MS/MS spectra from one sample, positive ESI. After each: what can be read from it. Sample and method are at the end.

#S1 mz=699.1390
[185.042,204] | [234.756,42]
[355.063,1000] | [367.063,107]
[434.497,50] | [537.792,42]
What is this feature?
Formula candidates: C27H32NaO20+ (74% of fragment height). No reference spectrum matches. Retention 2.2 min.

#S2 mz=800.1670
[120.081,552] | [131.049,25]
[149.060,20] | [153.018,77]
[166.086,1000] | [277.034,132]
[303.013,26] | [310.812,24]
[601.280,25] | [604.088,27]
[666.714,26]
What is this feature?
Tentative composition C36H34NO20+. Retention 2.6 min.
Peak formulas, by exact mass: 277.034: C13H9O7+; 166.086: C9H12NO2+; 153.018: C7H5O4+; 120.081: C8H10N+

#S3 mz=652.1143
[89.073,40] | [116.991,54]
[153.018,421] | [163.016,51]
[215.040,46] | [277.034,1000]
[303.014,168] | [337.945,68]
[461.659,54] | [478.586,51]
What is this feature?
C27H26NO18+; most likely C27H22O18 as [M+NH4]+. No structure assigned. Class: Tannins. Retention 3.4 min.
Chance of each structure for C27H22O18 [M+NH4]+: Strictinin, O=C(OC1OC2COC(=O)c3cc(O)c(O)c(O)c3-c3c(cc(O)c(O)c3O)C(=O)OC2C(O)C1O)c1cc(O)c(O)c(O)c1: 10%; sanguiin h4, O=C(OC1OC(CO)C(O)C2OC(=O)c3cc(O)c(O)c(O)c3-c3c(cc(O)c(O)c3O)C(=O)OC12)c1cc(O)c(O)c(O)c1: 5%; O=C(OC1C(O)OC2COC(=O)c3cc(O)c(O)c(O)c3-c3c(cc(O)c(O)c3O)C(=O)OC2C1O)c1cc(O)c(O)c(O)c1: 4%; Hippomannin A, O=CC(OC(=O)c1cc(O)c(O)c(O)c1)C(O)C1OC(=O)c2cc(O)c(O)c(O)c2-c2c(cc(O)c(O)c2O)C(=O)OCC1O: 4%; other: 77%
Peak formulas, by exact mass: 277.034: C13H9O7+; 215.040: C5H11O9+; 153.018: C7H5O4+

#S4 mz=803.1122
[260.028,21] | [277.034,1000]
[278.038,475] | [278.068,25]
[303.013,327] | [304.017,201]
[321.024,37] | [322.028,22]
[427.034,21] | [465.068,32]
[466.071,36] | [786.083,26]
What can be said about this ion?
C34H28NO22+; most likely C34H24O22 as [M+NH4]+. No structure assigned. What was isolated is the M+1 isotope of that ion. Retention 3.5 min.

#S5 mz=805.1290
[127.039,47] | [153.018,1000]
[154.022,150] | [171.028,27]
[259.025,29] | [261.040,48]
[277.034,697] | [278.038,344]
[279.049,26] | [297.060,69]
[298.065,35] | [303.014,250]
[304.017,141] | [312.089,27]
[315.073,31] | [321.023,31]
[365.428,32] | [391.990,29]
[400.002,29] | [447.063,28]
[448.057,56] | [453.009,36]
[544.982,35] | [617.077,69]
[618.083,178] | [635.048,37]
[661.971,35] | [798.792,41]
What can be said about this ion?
Tentatively O=C(OC1OC2COC(=O)c3cc(O)c(O)c(O)c3-c3c(cc(O)c(O)c3O)C(=O)OC(C2O)C1OC(=O)c1cc(O)c(O)c(O)c1)c1cc(O)c(O)c(O)c1 or a related isomer (C34H26O22, [M+NH4]+). Class: Tannins. What was isolated is the M+1 isotope of that ion. Retention 4.1 min.

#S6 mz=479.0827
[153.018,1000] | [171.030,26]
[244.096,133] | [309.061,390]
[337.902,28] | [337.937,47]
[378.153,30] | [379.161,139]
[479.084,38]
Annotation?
Formula candidates: C22H23O8S2+ (62% of fragment height). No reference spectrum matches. Retention 4.1 min.

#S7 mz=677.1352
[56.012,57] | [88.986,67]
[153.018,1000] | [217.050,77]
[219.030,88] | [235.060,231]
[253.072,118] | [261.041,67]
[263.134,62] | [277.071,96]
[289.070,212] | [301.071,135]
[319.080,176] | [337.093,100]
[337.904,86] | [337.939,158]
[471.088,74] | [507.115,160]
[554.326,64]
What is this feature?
Tentative composition C30H29O18+. Retention 4.1 min.
Peak formulas, by exact mass: 507.115: C23H23O13+; 337.093: C16H17O8+; 301.071: C16H13O6+; 289.070: C15H13O6+; 277.071: C14H13O6+; 261.041: C13H9O6+; 253.072: C12H13O6+; 235.060: C12H11O5+; 219.030: C11H7O5+; 217.050: C12H9O4+; 153.018: C7H5O4+; 88.986: C2HO4+

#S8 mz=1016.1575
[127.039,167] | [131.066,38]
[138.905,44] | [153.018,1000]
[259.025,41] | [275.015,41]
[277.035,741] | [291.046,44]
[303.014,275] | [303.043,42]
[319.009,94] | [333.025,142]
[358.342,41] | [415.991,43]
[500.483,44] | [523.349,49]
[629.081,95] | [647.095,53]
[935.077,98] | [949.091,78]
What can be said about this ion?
C43H38NO28+; most likely C43H34O28 as [M+NH4]+. No structure assigned. Class: Tannins. Retention 4.1 min.
Peak formulas, by exact mass: 935.077: C41H27O26+ (loss of C2H11NO2); 647.095: C21H27O23+; 333.025: C15H9O9+; 277.035: C13H9O7+; 259.025: C13H7O6+; 153.018: C7H5O4+; 127.039: C6H7O3+

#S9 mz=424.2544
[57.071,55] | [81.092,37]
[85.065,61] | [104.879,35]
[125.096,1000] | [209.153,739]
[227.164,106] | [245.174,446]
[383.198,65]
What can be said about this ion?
Tentative composition C19H38NO9+. Another ion of the same compound would help confirm this. Retention 4.7 min.
Peak formulas, by exact mass: 245.174: C13H25O4+; 209.153: C13H21O2+; 125.096: C8H13O+; 85.065: C5H9O+; 57.071: C4H9+

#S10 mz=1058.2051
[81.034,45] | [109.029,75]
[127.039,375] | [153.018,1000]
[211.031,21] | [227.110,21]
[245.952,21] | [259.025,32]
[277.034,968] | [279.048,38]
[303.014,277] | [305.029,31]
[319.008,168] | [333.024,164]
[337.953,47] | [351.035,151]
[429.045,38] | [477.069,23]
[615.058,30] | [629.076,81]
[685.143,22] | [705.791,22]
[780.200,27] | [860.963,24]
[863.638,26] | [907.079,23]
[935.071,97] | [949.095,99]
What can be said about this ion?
C46H44NO28+; most likely C46H40O28 as [M+NH4]+. No structure assigned. Retention 4.8 min.
Peak formulas, by exact mass: 351.035: C15H11O10+; 333.024: C15H9O9+; 277.034: C13H9O7+; 153.018: C7H5O4+; 127.039: C6H7O3+; 109.029: C6H5O2+; 81.034: C5H5O+

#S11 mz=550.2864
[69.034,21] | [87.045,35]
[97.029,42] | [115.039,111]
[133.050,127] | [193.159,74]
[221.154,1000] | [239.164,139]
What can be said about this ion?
Tentative composition C25H44NO12+. Retention 4.8 min.
Peak formulas, by exact mass: 239.164: C14H23O3+; 221.154: C14H21O2+; 193.159: C13H21O+; 133.050: C5H9O4+; 115.039: C5H7O3+; 97.029: C5H5O2+

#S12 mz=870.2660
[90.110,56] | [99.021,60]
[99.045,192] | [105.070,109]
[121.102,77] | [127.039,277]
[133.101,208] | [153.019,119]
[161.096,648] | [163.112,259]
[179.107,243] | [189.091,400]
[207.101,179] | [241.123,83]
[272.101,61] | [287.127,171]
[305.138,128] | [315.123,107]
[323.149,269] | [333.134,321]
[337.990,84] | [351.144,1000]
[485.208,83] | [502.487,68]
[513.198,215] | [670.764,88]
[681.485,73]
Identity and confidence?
Low-mass fragments fit 133.101 C10H13+, 127.039 C6H7O3+, 105.070 C8H9+, 99.045 C5H7O2+. Formula: undetermined. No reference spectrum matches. Retention 5.0 min.

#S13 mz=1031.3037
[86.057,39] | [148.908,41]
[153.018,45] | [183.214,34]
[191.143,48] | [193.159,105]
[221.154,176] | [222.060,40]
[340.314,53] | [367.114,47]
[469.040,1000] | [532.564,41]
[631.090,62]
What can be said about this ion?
Tentative composition C48H55O25+. Another ion of the same compound would help confirm this. Retention 5.2 min.
Peak formulas, by exact mass: 469.040: C22H13O12+; 221.154: C14H21O2+; 193.159: C13H21O+; 191.143: C13H19O+; 153.018: C7H5O4+

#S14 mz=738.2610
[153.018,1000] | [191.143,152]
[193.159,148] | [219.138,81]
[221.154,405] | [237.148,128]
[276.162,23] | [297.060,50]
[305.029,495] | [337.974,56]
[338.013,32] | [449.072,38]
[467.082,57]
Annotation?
Formula candidates: C34H44NO17+ (90% of fragment height). Under C34H44NO17+: fragments: 467.082 C20H19O13+, 305.029 C14H9O8+, 297.060 C13H13O8+, 237.148 C14H21O3+, 221.154 C14H21O2+, 219.138 C14H19O2+, 193.159 C13H21O+, 191.143 C13H19O+, 153.018 C7H5O4+. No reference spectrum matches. Retention 5.5 min.

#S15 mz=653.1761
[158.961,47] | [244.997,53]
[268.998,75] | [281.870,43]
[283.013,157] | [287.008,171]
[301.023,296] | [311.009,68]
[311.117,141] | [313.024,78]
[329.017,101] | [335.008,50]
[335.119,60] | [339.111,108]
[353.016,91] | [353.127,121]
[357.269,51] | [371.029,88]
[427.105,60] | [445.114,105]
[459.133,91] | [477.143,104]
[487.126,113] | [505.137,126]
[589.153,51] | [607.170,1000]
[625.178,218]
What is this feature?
Neutral losses: CH2O2 to 607.170, C6H8O6 to 477.143. Formula candidates: C27H33N4O13S+ (94% of fragment height). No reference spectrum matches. Retention 5.5 min.

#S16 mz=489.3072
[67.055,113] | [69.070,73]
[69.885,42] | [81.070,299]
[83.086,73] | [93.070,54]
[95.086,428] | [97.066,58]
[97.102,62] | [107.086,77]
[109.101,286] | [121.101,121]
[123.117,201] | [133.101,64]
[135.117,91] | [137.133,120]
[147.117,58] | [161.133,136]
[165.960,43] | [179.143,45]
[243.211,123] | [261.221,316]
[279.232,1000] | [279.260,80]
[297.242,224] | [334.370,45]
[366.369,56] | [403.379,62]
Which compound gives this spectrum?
Low-mass fragments fit 161.133 C12H17+, 147.117 C11H15+, 137.133 C10H17+, 135.117 C10H15+, 133.101 C10H13+, 123.117 C9H15+, 121.101 C9H13+, 109.101 C8H13+, 107.086 C8H11+, 97.102 C7H13+, 97.066 C6H9O+, 95.086 C7H11+, 93.070 C7H9+, 83.086 C6H11+, 81.070 C6H9+, 69.070 C5H9+, 67.055 C5H7+. Formula candidates: C25H45O9+ (93% of fragment height). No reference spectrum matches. Retention 5.6 min.

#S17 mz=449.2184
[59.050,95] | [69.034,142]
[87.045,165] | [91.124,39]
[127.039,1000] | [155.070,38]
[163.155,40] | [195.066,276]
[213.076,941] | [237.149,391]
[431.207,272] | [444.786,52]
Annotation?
Formula candidates: C24H33O8+ (89% of fragment height); C19H38NaO8S+ (89% of fragment height). If right, neutral C24H32O8, [M+H]+. Under C24H33O8+: fragments: 431.207 C24H31O7+, 237.149 C14H21O3+, 213.076 C10H13O5+, 195.066 C10H11O4+, 127.039 C6H7O3+, 87.045 C4H7O2+, 69.034 C4H5O+, 59.050 C3H7O+. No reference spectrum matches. Retention 6.3 min.

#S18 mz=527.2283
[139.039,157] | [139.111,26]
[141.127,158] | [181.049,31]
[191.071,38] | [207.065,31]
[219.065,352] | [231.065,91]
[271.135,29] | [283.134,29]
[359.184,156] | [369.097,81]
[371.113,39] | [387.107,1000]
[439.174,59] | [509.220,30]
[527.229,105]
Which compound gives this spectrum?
Tentative composition C29H35O9+. Retention 6.5 min.
Peak formulas, by exact mass: 527.229: precursor; 387.107: C20H19O8+; 369.097: C20H17O7+; 231.065: C13H11O4+; 219.065: C12H11O4+; 141.127: C9H17O+; 139.039: C7H7O3+

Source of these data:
Source: Myrtus communis
Instrument: Orbitrap Fusion
Study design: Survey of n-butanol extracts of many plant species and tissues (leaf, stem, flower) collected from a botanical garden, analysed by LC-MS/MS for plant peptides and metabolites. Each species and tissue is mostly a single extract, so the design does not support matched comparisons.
Setting: botanical garden, adult live plants
Material: leaf
Study: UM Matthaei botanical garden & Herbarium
Tags: Plant peptides
